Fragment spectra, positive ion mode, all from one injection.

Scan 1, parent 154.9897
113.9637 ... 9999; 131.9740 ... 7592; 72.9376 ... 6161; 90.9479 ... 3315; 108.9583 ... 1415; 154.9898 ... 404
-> Reads as inorganic or metal-containing ion. (p = 0.80). Elutes at 5.4 min.

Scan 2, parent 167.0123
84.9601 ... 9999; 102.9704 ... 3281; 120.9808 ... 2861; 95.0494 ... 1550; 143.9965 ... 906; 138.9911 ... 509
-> Reads as inorganic or metal-containing ion. (p = 0.80). Elutes at 5.6 min.

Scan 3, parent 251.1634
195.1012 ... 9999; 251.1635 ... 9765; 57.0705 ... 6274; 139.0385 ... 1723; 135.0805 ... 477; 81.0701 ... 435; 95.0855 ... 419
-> [M+H]+ of C15H22O3; best candidate, uncertain: 3,5-Di-Tert-Butyl-4-Hydroxybenzoic Acid, CC(C)(C)c1cc(C(=O)O)cc(C(C)(C)C)c1O. Class: Benzene and substituted derivatives. (p = 0.70). Elutes at 5.7 min.
Peak formulas, by exact mass: 251.1635 C15H23O3+ (precursor); 195.1012 C11H15O3+ (loss of C4H8); 139.0385 C7H7O3+ (loss of C8H16); 135.0805 C9H11O+ (loss of C6H12O2); 95.0855 C7H11+ (loss of C8H12O3); 81.0701 C6H9+ (loss of C9H14O3); 57.0705 C4H9+ (loss of C11H14O3)
Structure candidates for C15H22O3 [M+H]+, most likely first: 3,5-Di-Tert-Butyl-4-Hydroxybenzoic Acid, CC(C)(C)c1cc(C(=O)O)cc(C(C)(C)C)c1O: 70%; other: 30%

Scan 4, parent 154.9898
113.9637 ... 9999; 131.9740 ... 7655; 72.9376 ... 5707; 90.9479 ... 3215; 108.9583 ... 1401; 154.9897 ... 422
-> Reads as inorganic or metal-containing ion. (p = 0.80). Elutes at 5.7 min.

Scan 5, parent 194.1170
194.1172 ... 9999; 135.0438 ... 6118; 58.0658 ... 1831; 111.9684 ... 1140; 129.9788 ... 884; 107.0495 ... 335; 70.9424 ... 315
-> [M]+ of C11H16NO2; best candidate, uncertain: (4-carboxyphenyl)methyl-trimethylazanium, C[N+](C)(C)Cc1ccc(C(=O)O)cc1. (p = 0.58). Elutes at 6.0 min.
Peak formulas, by exact mass: 194.1172 C11H16NO2+ (precursor); 135.0438 C8H7O2+ (loss of C3H9N); 107.0495 C7H7O+ (loss of C4H9NO); 58.0658 C3H8N+ (loss of C8H8O2)
Structure candidates for C11H16NO2 [M]+, most likely first: (4-carboxyphenyl)methyl-trimethylazanium, C[N+](C)(C)Cc1ccc(C(=O)O)cc1: 58%; (3-carboxyphenyl)methyl-trimethylazanium, C[N+](C)(C)Cc1cccc(C(=O)O)c1: 6%; other: 36%

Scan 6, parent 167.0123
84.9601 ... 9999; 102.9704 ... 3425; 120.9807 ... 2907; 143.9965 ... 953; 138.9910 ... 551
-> Reads as inorganic or metal-containing ion. (p = 0.80). Elutes at 6.0 min.

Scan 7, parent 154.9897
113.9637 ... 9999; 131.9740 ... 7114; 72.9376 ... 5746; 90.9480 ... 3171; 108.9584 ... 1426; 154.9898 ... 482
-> Reads as inorganic or metal-containing ion. (p = 0.80). Elutes at 6.1 min.

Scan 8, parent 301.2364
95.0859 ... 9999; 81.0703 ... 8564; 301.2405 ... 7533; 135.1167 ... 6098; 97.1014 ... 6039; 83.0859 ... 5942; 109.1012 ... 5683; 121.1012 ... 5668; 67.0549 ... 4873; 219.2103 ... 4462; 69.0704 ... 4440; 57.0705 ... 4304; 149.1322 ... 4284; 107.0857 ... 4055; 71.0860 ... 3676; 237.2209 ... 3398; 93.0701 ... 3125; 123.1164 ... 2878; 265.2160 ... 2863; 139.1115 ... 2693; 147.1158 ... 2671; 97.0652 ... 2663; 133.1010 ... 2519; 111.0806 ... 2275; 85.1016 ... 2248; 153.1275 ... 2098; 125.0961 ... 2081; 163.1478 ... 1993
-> Neutral losses: 2 H2O to 265.2160, CH2O2 + H2O to 237.2209. Formula candidates: C17H33O4+ (score 0.83, explains 86%). If right, neutral C17H32O4, [M+H]+. Assuming C17H33O4+: peaks explained: 265.2160 C17H29O2+, 237.2209 C16H29O+, 219.2103 C16H27+, 163.1478 C12H19+, 153.1275 C10H17O+, 149.1322 C11H17+, 139.1115 C9H15O+, 135.1167 C10H15+, 133.1010 C10H13+, 125.0961 C8H13O+, 123.1164 C9H15+, 121.1012 C9H13+, 111.0806 C7H11O+, 109.1012 C8H13+, 107.0857 C8H11+, 97.1014 C7H13+, 97.0652 C6H9O+, 95.0859 C7H11+, 93.0701 C7H9+, 85.1016 C6H13+, 83.0859 C6H11+, 81.0703 C6H9+, 71.0860 C5H11+, 69.0704 C5H9+, 67.0549 C5H7+, 57.0705 C4H9+. Elutes at 6.3 min.

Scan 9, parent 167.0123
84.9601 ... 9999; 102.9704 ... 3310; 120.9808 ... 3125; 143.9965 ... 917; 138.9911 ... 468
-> Reads as inorganic or metal-containing ion. (p = 0.80). Elutes at 6.3 min.

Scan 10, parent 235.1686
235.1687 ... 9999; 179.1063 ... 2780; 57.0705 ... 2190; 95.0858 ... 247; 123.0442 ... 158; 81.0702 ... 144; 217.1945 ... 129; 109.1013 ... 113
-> [M+H]+ of C15H22O2, probably 3,5-Ditert-butyl-4-hydroxybenzaldehyde, CC(C)(C)c1cc(C=O)cc(C(C)(C)C)c1O. (p = 0.87). Elutes at 6.3 min.
Peak formulas, by exact mass: 235.1687 C15H23O2+ (precursor); 179.1063 C11H15O2+ from *c1cc(C=O)cc(C(C)(C)C)c1O; 123.0442 C7H7O2+ (loss of C8H16); 109.1013 C8H13+ (loss of C7H10O2); 95.0858 C7H11+ (loss of C8H12O2); 81.0702 C6H9+ (loss of C9H14O2); 57.0705 C4H9+ from *C(C)(C)C
Structure candidates for C15H22O2 [M+H]+, most likely first: 3,5-Ditert-butyl-4-hydroxybenzaldehyde, CC(C)(C)c1cc(C=O)cc(C(C)(C)C)c1O: 87%; 3,5-Di-tert-butylsalicylaldehyde, CC(C)(C)c1cc(C=O)c(O)c(C(C)(C)C)c1: 6%; other: 7%

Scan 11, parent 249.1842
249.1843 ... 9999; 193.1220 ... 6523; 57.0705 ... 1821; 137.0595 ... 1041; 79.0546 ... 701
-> [M+H]+ of C16H24O2, probably 3',5'-Bis(tert-butyl)-4'-hydroxyacetophenone, CC(=O)c1cc(C(C)(C)C)c(O)c(C(C)(C)C)c1. (p = 0.75). Elutes at 6.4 min.
Peak formulas, by exact mass: 249.1843 C16H25O2+ (precursor); 193.1220 C12H17O2+ from *c1cc(C(C)=O)cc(C(C)(C)C)c1O; 137.0595 C8H9O2+ (loss of C8H16); 79.0546 C6H7+ (loss of C10H18O2); 57.0705 C4H9+ from *C(C)(C)C
Structure candidates for C16H24O2 [M+H]+, most likely first: 3',5'-Bis(tert-butyl)-4'-hydroxyacetophenone, CC(=O)c1cc(C(C)(C)C)c(O)c(C(C)(C)C)c1: 75%; 1-(3,5-ditert-butyl-2-hydroxyphenyl)ethanone, CC(=O)c1cc(C(C)(C)C)cc(C(C)(C)C)c1O: 3%; 7-tert-butyl-2,2,8-trimethyl-3,4-dihydrochromen-6-ol, Cc1c2c(cc(O)c1C(C)(C)C)CCC(C)(C)O2: 3%; other: 19%

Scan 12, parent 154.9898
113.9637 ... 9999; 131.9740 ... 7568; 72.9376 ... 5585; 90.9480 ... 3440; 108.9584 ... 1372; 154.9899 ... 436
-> Reads as inorganic or metal-containing ion. (p = 0.80). Elutes at 6.4 min.

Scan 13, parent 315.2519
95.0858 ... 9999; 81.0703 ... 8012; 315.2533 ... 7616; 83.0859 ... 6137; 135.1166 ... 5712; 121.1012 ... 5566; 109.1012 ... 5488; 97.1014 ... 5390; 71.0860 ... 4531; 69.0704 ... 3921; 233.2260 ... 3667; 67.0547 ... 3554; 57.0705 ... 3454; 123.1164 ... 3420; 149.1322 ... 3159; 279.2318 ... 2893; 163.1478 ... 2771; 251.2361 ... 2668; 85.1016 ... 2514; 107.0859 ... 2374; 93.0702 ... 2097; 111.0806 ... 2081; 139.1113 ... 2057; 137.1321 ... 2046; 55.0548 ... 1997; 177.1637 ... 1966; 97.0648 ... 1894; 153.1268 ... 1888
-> Tentatively Octadecanedioic acid, O=C(O)CCCCCCCCCCCCCCCCC(=O)O or a related isomer (C18H34O4, [M+H]+). (p = 0.60). Elutes at 6.6 min.
Peak formulas, by exact mass: 315.2533 C18H35O4+ (precursor); 279.2318 C18H31O2+ (loss of 2 H2O); 233.2260 C17H29+ (loss of CH6O4); 163.1478 C12H19+ (loss of C6H16O4); 153.1268 C10H17O+ (loss of C8H18O3); 149.1322 C11H17+ (loss of C7H18O4); 139.1113 C9H15O+ (loss of C9H20O3); 137.1321 C10H17+ (loss of C8H18O4); 135.1166 C10H15+ (loss of C8H20O4); 123.1164 C9H15+ (loss of C9H20O4); 121.1012 C9H13+ (loss of C9H22O4); 111.0806 C7H11O+; 109.1012 C8H13+; 107.0859 C8H11+; 97.1014 C7H13+; 97.0648 C6H9O+; 95.0858 C7H11+; 93.0702 C7H9+; 85.1016 C6H13+; 83.0859 C6H11+; 81.0703 C6H9+; 71.0860 C5H11+; 69.0704 C5H9+; 67.0547 C5H7+; 57.0705 C4H9+; 55.0548 C4H7+
Structure candidates for C18H34O4 [M+H]+, most likely first: Octadecanedioic acid, O=C(O)CCCCCCCCCCCCCCCCC(=O)O: 60%; other: 40%

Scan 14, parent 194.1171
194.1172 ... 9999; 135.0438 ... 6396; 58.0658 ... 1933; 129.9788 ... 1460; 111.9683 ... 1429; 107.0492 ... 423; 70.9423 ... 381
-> [M]+ of C11H16NO2; best candidate, uncertain: (4-carboxyphenyl)methyl-trimethylazanium, C[N+](C)(C)Cc1ccc(C(=O)O)cc1. (p = 0.57). Elutes at 6.6 min.
Peak formulas, by exact mass: 194.1172 C11H16NO2+ (precursor); 135.0438 C8H7O2+ (loss of C3H9N); 107.0492 C7H7O+ (loss of C4H9NO); 58.0658 C3H8N+ (loss of C8H8O2)
Structure candidates for C11H16NO2 [M]+, most likely first: (4-carboxyphenyl)methyl-trimethylazanium, C[N+](C)(C)Cc1ccc(C(=O)O)cc1: 57%; (3-carboxyphenyl)methyl-trimethylazanium, C[N+](C)(C)Cc1cccc(C(=O)O)c1: 6%; other: 37%

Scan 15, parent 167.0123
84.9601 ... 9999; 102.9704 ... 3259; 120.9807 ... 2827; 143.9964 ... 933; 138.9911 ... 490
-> Reads as inorganic or metal-containing ion. (p = 0.80). Elutes at 6.7 min.

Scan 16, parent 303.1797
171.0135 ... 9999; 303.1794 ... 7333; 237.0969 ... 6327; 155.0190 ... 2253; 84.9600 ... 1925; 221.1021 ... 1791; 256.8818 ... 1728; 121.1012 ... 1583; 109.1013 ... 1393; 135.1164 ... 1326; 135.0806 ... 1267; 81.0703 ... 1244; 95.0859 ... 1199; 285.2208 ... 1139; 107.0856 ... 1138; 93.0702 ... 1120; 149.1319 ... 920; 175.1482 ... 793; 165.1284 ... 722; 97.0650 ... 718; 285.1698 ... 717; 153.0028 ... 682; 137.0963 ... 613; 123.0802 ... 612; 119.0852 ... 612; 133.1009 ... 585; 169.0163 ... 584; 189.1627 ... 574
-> Ion formula probably C15H27O6+. Elutes at 6.7 min.

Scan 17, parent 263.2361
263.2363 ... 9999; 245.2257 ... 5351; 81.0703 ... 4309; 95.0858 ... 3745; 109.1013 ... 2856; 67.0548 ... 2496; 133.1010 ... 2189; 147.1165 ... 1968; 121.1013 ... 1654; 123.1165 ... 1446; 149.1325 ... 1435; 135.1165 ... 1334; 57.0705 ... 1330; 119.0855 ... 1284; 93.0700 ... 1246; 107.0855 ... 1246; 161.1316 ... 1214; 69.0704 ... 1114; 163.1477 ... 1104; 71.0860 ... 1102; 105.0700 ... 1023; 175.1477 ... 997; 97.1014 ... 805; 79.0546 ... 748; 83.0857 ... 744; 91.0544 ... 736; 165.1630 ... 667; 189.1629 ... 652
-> Ion formula C18H31O+; adduct and structure open. Class: Fatty Acyls. (p = 1.00). Elutes at 6.8 min.
Peak formulas, by exact mass: 263.2363 C18H31O+ (precursor); 245.2257 C18H29+ (loss of H2O); 189.1629 C14H21+ (loss of C4H10O); 175.1477 C13H19+ (loss of C5H12O); 165.1630 C12H21+ (loss of C6H10O); 163.1477 C12H19+ (loss of C6H12O); 161.1316 C12H17+ (loss of C6H14O); 149.1325 C11H17+ (loss of C7H14O); 147.1165 C11H15+ (loss of C7H16O); 135.1165 C10H15+ (loss of C8H16O); 133.1010 C10H13+ (loss of C8H18O); 123.1165 C9H15+ (loss of C9H16O); 121.1013 C9H13+ (loss of C9H18O); 119.0855 C9H11+ (loss of C9H20O); 109.1013 C8H13+ (loss of C10H18O); 107.0855 C8H11+ (loss of C10H20O); 105.0700 C8H9+ (loss of C10H22O); 97.1014 C7H13+ (loss of C11H18O); 95.0858 C7H11+ (loss of C11H20O); 93.0700 C7H9+ (loss of C11H22O); 91.0544 C7H7+ (loss of C11H24O); 83.0857 C6H11+ (loss of C12H20O); 81.0703 C6H9+ (loss of C12H22O); 79.0546 C6H7+ (loss of C12H24O); 71.0860 C5H11+ (loss of C13H20O); 69.0704 C5H9+ (loss of C13H22O); 67.0548 C5H7+ (loss of C13H24O); 57.0705 C4H9+

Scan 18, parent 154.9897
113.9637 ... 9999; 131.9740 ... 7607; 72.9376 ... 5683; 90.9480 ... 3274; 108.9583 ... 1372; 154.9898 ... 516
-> Reads as inorganic or metal-containing ion. (p = 0.80). Elutes at 6.8 min.

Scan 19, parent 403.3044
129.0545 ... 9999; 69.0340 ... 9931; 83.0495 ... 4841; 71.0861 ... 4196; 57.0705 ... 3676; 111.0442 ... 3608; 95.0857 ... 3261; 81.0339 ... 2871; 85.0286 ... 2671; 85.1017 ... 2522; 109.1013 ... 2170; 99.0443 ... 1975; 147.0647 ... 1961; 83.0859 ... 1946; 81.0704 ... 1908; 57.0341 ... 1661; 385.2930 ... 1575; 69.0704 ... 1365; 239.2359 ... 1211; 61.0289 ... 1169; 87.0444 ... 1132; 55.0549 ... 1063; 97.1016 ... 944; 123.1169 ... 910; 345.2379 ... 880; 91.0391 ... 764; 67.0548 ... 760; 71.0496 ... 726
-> Tentatively Span 40, CCCCCCCCCCCCCCCC(=O)OCC(O)C1OCC(O)C1O or a related isomer (C22H42O6, [M+H]+). Class: Fatty Acyls. (p = 0.66). Elutes at 6.8 min.
Peak formulas, by exact mass: 147.0647 C6H11O4+; 129.0545 C6H9O3+; 123.1169 C9H15+; 111.0442 C6H7O2+; 109.1013 C8H13+; 99.0443 C5H7O2+; 97.1016 C7H13+; 95.0857 C7H11+; 91.0391 C3H7O3+; 87.0444 C4H7O2+; 85.1017 C6H13+; 85.0286 C4H5O2+; 83.0859 C6H11+; 83.0495 C5H7O+; 81.0704 C6H9+; 81.0339 C5H5O+; 71.0861 C5H11+; 71.0496 C4H7O+; 69.0704 C5H9+; 69.0340 C4H5O+; 67.0548 C5H7+; 61.0289 C2H5O2+; 57.0705 C4H9+; 57.0341 C3H5O+; 55.0549 C4H7+
Structure candidates, most likely first: Span 40, CCCCCCCCCCCCCCCC(=O)OCC(O)C1OCC(O)C1O as [M+H]+: 66%; CCCCCCCCCCCCCCCC(=O)OC(C(O)CO)C(O)C(O)CO as [M+H-H2O]+: 7%; CCCCCCCCCCCCCCCC(=O)OC(CO)C(O)C(O)C(O)CO as [M+H-H2O]+: 6%; 2,3,4,5,6-pentahydroxyhexyl hexadecanoate, CCCCCCCCCCCCCCCC(=O)OCC(O)C(O)C(O)C(O)CO as [M+H-H2O]+: 5%; CCCCCCCCCCCCCCCC(=O)OC(CO)C1OCC(O)C1O as [M+H]+: 4%; other: 12%

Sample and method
Species: Homo sapiens
Acquired on: Q Exactive
Study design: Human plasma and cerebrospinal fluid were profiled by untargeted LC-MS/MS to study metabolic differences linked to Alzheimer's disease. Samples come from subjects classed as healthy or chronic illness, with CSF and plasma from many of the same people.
Sample: extract: methanol-water (4:1); material: cerebrospinal fluid; method: C18 reverse phase, positive mode, Q Exactive; clinical group: healthy
Project: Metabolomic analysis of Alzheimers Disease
Keywords: Alzheimer's, Plasma, CSF
Repository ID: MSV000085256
